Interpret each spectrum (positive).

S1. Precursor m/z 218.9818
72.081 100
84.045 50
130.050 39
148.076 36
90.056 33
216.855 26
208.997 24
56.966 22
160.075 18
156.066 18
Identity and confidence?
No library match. Formula: undetermined. The spectrum may be mixed. Observed at 1.9 min. Collision energy 40.

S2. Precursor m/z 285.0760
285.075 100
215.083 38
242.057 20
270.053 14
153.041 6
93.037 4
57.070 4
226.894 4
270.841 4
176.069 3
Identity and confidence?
Best ion formula, uncertain: C16H13O5+. Observed at 1.9 min. Collision energy 40.

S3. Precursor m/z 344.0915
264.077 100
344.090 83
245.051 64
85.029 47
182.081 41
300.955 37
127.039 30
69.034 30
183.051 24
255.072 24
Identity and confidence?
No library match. Formula: undetermined. By mass alone: 127.039 C6H7O3+, 85.029 C4H5O2+, 69.034 C4H5O+. The spectrum may be mixed. Observed at 1.9 min. Collision energy 40.

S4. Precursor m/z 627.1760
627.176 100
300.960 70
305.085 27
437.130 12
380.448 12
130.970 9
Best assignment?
Ion C22H36NaO19+, likely [M+Na]+ of C22H36O19; structure open. Likely class: Organooxygen compounds. (p = 0.71). Observed at 1.9 min. Collision energy 40.
Candidates for C22H36O19 [M+Na]+, with the chance of each: alpha-GlcpA4Me-(1->2)-Xylp-(1->4)-Xylp-(1->4)-Xylp, COC1C(C(=O)O)OC(OC2C(OC3COC(OC4COC(O)C(O)C4O)C(O)C3O)OCC(O)C2O)C(O)C1O, p=21%; COC1C(C(=O)O)OC(OC2C(OC3COC(O)C(O)C3O)OCC(OC3OCC(O)C(O)C3O)C2O)C(O)C1O, p=7%; O=COC1OC(OC2C(OC3COC(OC(CO)C(O)C(O)C=O)C(O)C3O)OCC(O)C2O)C(O)C(O)C1CO, p=5%; COC1C(C(=O)O)OC(OC2C(O)OCC(OC3OCC(OC4OCC(O)C(O)C4O)C(O)C3O)C2O)C(O)C1O, p=4%; something else, p=63%

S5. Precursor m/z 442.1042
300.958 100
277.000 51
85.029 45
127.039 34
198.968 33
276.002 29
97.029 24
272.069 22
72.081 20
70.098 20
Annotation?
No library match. Formula: undetermined. By mass alone: 127.039 C6H7O3+, 97.029 C5H5O2+, 85.029 C4H5O2+. Observed at 1.9 min. Collision energy 40.

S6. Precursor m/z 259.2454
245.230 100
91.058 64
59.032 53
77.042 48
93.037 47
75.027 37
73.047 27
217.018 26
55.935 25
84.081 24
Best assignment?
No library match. Formula: undetermined. Observed at 1.9 min. Collision energy 40.

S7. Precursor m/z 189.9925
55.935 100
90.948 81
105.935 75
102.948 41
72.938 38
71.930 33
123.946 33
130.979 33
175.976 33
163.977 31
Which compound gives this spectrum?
Reads as inorganic or metal-containing ion. (p = 0.80). Observed at 1.9 min. Collision energy 40.

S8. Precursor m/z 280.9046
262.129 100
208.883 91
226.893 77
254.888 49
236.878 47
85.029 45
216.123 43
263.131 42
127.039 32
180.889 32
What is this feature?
Reads as inorganic or metal-containing ion. This scan alone may not settle the call. (p = 0.78) The spectrum may be mixed. Observed at 1.9 min. Collision energy 40.

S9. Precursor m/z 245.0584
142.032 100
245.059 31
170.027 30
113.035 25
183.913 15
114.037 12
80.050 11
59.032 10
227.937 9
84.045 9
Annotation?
Main product ions: 170.027 C7H8NO2S+, 142.032 C6H8NOS+, 113.035 C4H5N2O2+. Ion C9H13N2O4S+, likely [M+H]+ of C9H12N2O4S; structure open. Likely class: Carboxylic acids and derivatives. (p = 0.74) The spectrum may be mixed. Observed at 1.9 min. Collision energy 40.
Candidates for C9H12N2O4S [M+H]+, with the chance of each: O=C(O)CNC(=O)C1CSC2CCC(=O)N21 (in silico), p=13%; something else, p=87%

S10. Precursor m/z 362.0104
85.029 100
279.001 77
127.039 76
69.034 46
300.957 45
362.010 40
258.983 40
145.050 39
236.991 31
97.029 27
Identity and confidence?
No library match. Formula: undetermined. By mass alone: 97.029 C5H5O2+, 85.029 C4H5O2+, 69.034 C4H5O+. The spectrum may be mixed. Observed at 1.9 min. Collision energy 40.

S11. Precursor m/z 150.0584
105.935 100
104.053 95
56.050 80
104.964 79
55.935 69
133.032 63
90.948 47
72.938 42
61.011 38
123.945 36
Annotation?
Assigned ions: 133.032 C5H9O2S+, 104.053 C4H10NS+, 61.011 C2H5S+, 56.050 C3H6N+. Ion formula C5H12NO2S+; adduct and structure open. Some main peaks are unassigned, so the spectrum may be mixed. The spectrum may be mixed. Observed at 1.9 min. Collision energy 40.

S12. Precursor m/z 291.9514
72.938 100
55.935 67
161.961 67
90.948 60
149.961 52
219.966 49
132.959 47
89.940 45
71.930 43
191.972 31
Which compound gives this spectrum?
Reads as inorganic or metal-containing ion. (p = 0.80). Observed at 1.9 min. Collision energy 40.

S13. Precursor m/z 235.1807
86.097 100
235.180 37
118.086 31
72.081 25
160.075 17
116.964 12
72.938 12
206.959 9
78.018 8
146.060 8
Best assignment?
Fragments: 86.097 C5H12N+, 72.081 C4H10N+. Ion C14H23N2O+, likely [M+H]+ of C14H22N2O; structure open. Likely class: Carboxylic acids and derivatives. (p = 0.89) The spectrum may be mixed. Observed at 1.9 min. Collision energy 40.

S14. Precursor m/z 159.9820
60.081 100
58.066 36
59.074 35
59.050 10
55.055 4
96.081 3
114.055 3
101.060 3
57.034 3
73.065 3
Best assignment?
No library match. Formula: undetermined. The spectrum may be mixed. Observed at 1.9 min. Collision energy 40.

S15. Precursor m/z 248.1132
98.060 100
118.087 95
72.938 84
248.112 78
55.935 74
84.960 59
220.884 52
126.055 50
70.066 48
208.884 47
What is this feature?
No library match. Formula: undetermined. By mass alone: 118.087 C5H12NO2+, 98.060 C5H8NO+, 70.066 C4H8N+. Often a marker: 70.066 (proline immonium); isomers are possible. The spectrum may be mixed. Observed at 1.9 min. Collision energy 40.

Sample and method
Sample origin: Triticum aestivum
MS platform: Thermo Q Exactive HF-X Orbitrap
This injection: strain: Zhoumai 22; method: positive polarity, C18; material: grain; extract: 80% methanol; sample source: wheat grains; chromatography: Reversed phase; Thermo Hypersil GOLD C18 (100 x 2.1mm, 1.9um)
Title: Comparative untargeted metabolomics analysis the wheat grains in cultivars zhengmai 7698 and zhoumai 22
